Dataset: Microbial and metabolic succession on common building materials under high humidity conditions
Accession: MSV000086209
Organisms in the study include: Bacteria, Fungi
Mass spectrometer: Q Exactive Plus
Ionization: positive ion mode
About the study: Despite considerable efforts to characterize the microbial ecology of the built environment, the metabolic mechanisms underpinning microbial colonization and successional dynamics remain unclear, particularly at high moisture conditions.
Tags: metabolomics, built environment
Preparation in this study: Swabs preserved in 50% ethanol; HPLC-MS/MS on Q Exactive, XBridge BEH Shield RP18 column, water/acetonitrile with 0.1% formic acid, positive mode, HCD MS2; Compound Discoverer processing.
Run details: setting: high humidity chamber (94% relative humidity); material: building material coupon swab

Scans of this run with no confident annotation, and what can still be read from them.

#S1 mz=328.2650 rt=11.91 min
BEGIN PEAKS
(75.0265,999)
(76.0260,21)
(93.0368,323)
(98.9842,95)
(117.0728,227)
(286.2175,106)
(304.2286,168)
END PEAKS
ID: Formula candidates: C19H38NOS+ (55% of fragment height).

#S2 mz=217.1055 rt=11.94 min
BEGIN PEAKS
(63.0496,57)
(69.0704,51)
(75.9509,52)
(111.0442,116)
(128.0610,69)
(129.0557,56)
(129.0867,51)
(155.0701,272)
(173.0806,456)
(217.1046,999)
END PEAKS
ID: Low-mass fragments fit 111.0442 C6H7O2+, 69.0704 C5H9+. Formula candidates: C10H17O5+ (60% of fragment height). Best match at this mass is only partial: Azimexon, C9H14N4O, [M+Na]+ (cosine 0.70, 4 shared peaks).

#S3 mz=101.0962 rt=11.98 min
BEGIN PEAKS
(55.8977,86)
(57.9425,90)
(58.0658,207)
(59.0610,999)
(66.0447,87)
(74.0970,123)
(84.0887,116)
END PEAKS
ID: Low-mass fragments fit 59.0610 C2H7N2+, 58.0658 C3H8N+.

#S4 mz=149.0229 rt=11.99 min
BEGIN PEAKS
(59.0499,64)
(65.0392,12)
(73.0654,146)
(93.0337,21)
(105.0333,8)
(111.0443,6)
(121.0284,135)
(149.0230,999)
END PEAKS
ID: Ion formula C8H5O3+; adduct and structure open.

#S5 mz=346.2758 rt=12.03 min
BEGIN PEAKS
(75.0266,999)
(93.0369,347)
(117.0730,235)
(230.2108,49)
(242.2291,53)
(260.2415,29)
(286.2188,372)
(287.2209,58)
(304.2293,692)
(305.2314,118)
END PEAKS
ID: Losses from the precursor: C3H6 to 304.2293. Formula candidates: C19H40NO2S+ (79% of fragment height).

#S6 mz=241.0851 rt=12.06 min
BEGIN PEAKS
(59.0499,15) <C3H7O+>
(103.0752,20)
(185.0947,24)
(195.0799,31) <C14H11O+ (loss of CH2O2)>
(198.0670,163) <C13H10O2+•>
(202.8141,16)
(213.0897,61) <C14H13O2+ (loss of CO)>
(232.9200,17)
(239.0687,202)
(241.0849,999) <C15H13O3+ (precursor)>
END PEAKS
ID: Ion formula C15H13O3+; adduct and structure open. This scan alone may not settle the call. Confidence 0.98.
Possible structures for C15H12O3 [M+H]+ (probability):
1-hydroxy-3,5-dimethylxanthen-9-one, Cc1cc(O)c2c(=O)c3cccc(C)c3oc2c1 0.04
3-methoxy-5-methylxanthen-9-one, COc1ccc2c(=O)c3cccc(C)c3oc2c1 0.04
1-hydroxy-3,6-dimethylxanthen-9-one, Cc1ccc2c(=O)c3c(O)cc(C)cc3oc2c1 0.04
3-methoxy-1-methylxanthen-9-one, COc1cc(C)c2c(=O)c3ccccc3oc2c1 0.03
something else 0.85

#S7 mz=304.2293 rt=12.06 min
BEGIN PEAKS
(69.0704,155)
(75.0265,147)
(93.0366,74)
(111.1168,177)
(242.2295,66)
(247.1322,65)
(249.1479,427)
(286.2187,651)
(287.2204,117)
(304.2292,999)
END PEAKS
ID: Losses from the precursor: H2O to 286.2187. Low-mass fragments fit 111.1168 C8H15+, 69.0704 C5H9+.

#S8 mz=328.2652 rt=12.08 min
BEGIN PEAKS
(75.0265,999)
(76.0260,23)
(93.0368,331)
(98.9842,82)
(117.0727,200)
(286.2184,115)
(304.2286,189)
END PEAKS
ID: Losses from the precursor: C3H6 to 286.2184. Formula candidates: C19H38NOS+ (67% of fragment height).

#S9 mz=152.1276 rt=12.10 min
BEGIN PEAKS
(59.0497,212) <C3H7O+ (loss of C3H11NO2)>
(64.0354,29)
(73.0653,999) <C4H9O+ (loss of C2H9NO2)>
(75.0944,33)
(87.9150,38)
(89.0600,543) <C4H9O2+ (loss of C2H9NO)>
(113.9269,45)
(117.0910,250) <C6H13O2+ (loss of H2O + NH3)>
(135.1012,356) <C6H15O3+ (loss of NH3)>
END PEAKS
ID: Likely 2-(2-Ethoxyethoxy)ethanol, CCOCCOCCO (C6H14O3, [M+NH4]+). Class: Organooxygen compounds. Confidence 0.81.
Possible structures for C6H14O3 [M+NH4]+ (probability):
2-(2-Ethoxyethoxy)ethanol, CCOCCOCCO 0.81
something else 0.19

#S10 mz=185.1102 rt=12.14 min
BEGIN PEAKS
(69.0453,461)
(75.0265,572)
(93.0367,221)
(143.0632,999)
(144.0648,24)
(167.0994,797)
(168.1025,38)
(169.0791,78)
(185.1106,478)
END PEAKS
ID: Losses from the precursor: H2O to 167.0994, C3H6 to 143.0632. Low-mass fragments fit 69.0453 C3H5N2+.

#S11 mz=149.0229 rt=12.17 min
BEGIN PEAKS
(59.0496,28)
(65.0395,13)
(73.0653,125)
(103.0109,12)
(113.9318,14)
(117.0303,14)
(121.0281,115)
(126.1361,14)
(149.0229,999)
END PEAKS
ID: Ion formula C8H5O3+; adduct and structure open.

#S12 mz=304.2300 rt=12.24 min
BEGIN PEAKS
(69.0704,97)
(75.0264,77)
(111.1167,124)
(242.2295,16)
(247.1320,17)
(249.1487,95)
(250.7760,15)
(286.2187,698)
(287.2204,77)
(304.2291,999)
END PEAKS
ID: Low-mass fragments fit 111.1167 C8H15+, 69.0704 C5H9+. Formula candidates: C16H34NO2S+ (67% of fragment height).

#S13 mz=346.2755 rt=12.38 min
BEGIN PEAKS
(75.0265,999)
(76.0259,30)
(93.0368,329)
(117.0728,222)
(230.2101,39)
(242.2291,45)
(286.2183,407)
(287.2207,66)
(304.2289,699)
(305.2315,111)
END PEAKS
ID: Losses from the precursor: C3H6 to 304.2289. Formula candidates: C19H40NO2S+ (79% of fragment height).

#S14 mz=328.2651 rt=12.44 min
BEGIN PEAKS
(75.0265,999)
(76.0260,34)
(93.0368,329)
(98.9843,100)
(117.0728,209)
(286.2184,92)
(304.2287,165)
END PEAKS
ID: Formula candidates: C19H38NOS+ (63% of fragment height).

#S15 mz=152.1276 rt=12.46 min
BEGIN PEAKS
(59.0497,249) <C3H7O+ (loss of C3H11NO2)>
(60.9079,50)
(73.0652,999) <C4H9O+ (loss of C2H9NO2)>
(89.0599,537) <C4H9O2+ (loss of C2H9NO)>
(94.8878,65)
(117.0913,83) <C6H13O2+ (loss of H2O + NH3)>
(135.1010,499) <C6H15O3+ (loss of NH3)>
END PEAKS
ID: Likely 2-(2-Ethoxyethoxy)ethanol, CCOCCOCCO (C6H14O3, [M+NH4]+). Class: Organooxygen compounds. Confidence 0.81.
Possible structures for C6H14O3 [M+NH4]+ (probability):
2-(2-Ethoxyethoxy)ethanol, CCOCCOCCO 0.81
something else 0.19

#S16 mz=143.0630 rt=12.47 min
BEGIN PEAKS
(69.0453,462) <C3H5N2+ (loss of C3H6S)>
(75.0263,180) <C3H7S+ (loss of C3H4N2)>
(89.9399,42)
(90.0202,38)
(93.0366,38)
(96.0823,37)
(143.0629,999) <C6H11N2S+ (precursor)>
END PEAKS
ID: Ion formula probably C6H11N2S+. Confidence 0.54.
Possible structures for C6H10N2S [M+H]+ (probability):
3-imidazol-1-ylpropane-1-thiol, SCCCn1ccnc1 0.39
something else 0.61

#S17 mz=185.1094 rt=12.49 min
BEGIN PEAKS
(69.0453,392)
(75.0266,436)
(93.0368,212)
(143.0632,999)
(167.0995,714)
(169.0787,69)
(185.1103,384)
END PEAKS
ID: Losses from the precursor: H2O to 167.0995, C3H6 to 143.0632. Low-mass fragments fit 69.0453 C3H5N2+.

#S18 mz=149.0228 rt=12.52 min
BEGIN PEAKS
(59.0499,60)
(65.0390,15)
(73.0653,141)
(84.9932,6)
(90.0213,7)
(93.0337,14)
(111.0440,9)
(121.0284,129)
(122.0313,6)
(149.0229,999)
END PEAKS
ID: Ion formula C8H5O3+; adduct and structure open. Possibly formed in the source.

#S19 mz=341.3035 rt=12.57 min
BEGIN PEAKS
(57.0706,540) <C4H9+>
(67.0546,280) <C5H7+>
(69.0704,113) <C5H9+>
(71.0859,314) <C5H11+>
(81.0702,168) <C6H9+>
(95.0857,539) <C7H11+>
(97.1010,192) <C7H13+>
(109.1012,141) <C8H13+>
(301.1404,329)
(341.3036,999) <C21H41O3+ (precursor)>
END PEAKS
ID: Probably MG 18:0, C21H42O4, as [M+H-H2O]+. Confidence 0.78.

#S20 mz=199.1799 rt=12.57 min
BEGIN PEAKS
(69.0703,121) <C5H9+>
(74.0969,999) <C4H12N+>
(77.9495,58)
(80.0306,51)
(100.0759,134) <C5H10NO+ (loss of C6H13N)>
(111.1169,95) <C8H15+ (loss of C3H8N2O)>
(199.1804,517) <C11H23N2O+ (precursor)>
END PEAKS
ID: Likely formula C11H22N2O ([M+H]+, ion C11H23N2O+). Class: Organic carbonic acids and derivatives. Confidence 0.90.
Possible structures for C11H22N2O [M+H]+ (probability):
3-cyclohexyl-1,1-diethylurea, CCN(CC)C(=O)NC1CCCCC1 0.22
something else 0.78

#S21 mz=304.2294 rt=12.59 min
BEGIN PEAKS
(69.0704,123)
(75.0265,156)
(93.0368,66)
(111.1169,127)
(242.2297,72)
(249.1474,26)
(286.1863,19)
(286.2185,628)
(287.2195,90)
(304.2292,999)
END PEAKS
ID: Losses from the precursor: H2O to 286.2185. Low-mass fragments fit 111.1169 C8H15+, 69.0704 C5H9+. Formula candidates: C16H34NO2S+ (59% of fragment height).

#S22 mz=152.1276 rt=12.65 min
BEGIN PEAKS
(59.0497,163) <C3H7O+ (loss of C3H11NO2)>
(73.0653,999) <C4H9O+ (loss of C2H9NO2)>
(89.0601,585) <C4H9O2+ (loss of C2H9NO)>
(117.0909,245) <C6H13O2+ (loss of H2O + NH3)>
(118.0955,36)
(135.1013,422) <C6H15O3+ (loss of NH3)>
END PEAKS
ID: Likely 2-(2-Ethoxyethoxy)ethanol, CCOCCOCCO (C6H14O3, [M+NH4]+). Class: Organooxygen compounds. Confidence 0.81.
Possible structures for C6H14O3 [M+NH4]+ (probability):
2-(2-Ethoxyethoxy)ethanol, CCOCCOCCO 0.81
something else 0.19

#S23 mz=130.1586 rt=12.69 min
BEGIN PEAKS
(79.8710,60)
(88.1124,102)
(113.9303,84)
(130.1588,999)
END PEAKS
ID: Ion formula C8H20N+; adduct and structure open.

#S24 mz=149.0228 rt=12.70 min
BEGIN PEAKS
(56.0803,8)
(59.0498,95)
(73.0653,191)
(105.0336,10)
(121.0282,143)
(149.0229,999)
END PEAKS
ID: Ion formula C8H5O3+; adduct and structure open. This scan alone may not settle the call.

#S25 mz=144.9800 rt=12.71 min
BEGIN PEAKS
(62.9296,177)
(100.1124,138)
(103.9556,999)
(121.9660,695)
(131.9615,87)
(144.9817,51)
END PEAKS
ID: Likely inorganic or metal-containing ion. Confidence 0.80.

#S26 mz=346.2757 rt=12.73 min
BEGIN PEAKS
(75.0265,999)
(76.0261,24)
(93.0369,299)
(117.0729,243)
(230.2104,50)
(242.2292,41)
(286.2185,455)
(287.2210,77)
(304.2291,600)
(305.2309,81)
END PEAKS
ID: Losses from the precursor: C3H6 to 304.2291. Formula candidates: C19H40NO2S+ (79% of fragment height).

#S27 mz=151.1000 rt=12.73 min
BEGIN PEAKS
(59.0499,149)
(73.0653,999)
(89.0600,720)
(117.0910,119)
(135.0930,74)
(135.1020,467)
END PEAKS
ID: Unassigned.

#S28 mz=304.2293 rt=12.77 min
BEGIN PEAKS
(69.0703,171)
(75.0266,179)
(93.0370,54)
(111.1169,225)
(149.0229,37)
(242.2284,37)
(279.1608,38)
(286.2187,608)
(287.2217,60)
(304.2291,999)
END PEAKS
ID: Losses from the precursor: H2O to 286.2187. Low-mass fragments fit 111.1169 C8H15+, 69.0703 C5H9+. Formula candidates: C16H34NO2S+ (60% of fragment height).

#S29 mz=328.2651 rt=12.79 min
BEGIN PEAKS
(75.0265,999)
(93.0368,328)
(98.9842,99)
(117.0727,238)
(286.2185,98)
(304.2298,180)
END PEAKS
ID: Formula candidates: C19H38NOS+ (68% of fragment height).

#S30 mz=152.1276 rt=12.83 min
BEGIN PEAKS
(59.0497,193) <C3H7O+ (loss of C3H11NO2)>
(73.0653,999) <C4H9O+ (loss of C2H9NO2)>
(74.0686,33)
(85.8743,32)
(89.0600,578) <C4H9O2+ (loss of C2H9NO)>
(113.9302,42)
(117.0912,155) <C6H13O2+ (loss of H2O + NH3)>
(125.1052,35)
(125.8901,38)
(135.1012,400) <C6H15O3+ (loss of NH3)>
END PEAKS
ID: Likely 2-(2-Ethoxyethoxy)ethanol, CCOCCOCCO (C6H14O3, [M+NH4]+). Class: Organooxygen compounds. Confidence 0.81.
Possible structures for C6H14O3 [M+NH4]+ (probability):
2-(2-Ethoxyethoxy)ethanol, CCOCCOCCO 0.81
something else 0.19

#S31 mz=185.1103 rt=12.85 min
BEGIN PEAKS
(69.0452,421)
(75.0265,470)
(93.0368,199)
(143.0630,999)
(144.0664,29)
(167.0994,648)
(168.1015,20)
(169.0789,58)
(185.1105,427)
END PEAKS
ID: Losses from the precursor: H2O to 167.0994, C3H6 to 143.0630. Low-mass fragments fit 69.0452 C3H5N2+.

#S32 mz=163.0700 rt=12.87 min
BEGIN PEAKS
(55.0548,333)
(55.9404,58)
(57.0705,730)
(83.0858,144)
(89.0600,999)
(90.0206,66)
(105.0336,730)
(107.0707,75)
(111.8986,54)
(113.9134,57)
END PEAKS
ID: Low-mass fragments fit 107.0707 C4H11O3+, 89.0600 C4H9O2+. Possible markers: 89.0600 (polyethylene glycol unit).

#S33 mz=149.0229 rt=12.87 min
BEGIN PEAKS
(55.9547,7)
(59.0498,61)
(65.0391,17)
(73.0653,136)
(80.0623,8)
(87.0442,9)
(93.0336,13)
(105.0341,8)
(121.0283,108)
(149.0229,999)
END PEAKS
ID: Ion formula C8H5O3+; adduct and structure open.

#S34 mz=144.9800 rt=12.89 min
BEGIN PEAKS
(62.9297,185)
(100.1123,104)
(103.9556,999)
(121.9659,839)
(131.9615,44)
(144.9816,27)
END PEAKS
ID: Likely inorganic or metal-containing ion. Confidence 0.80.
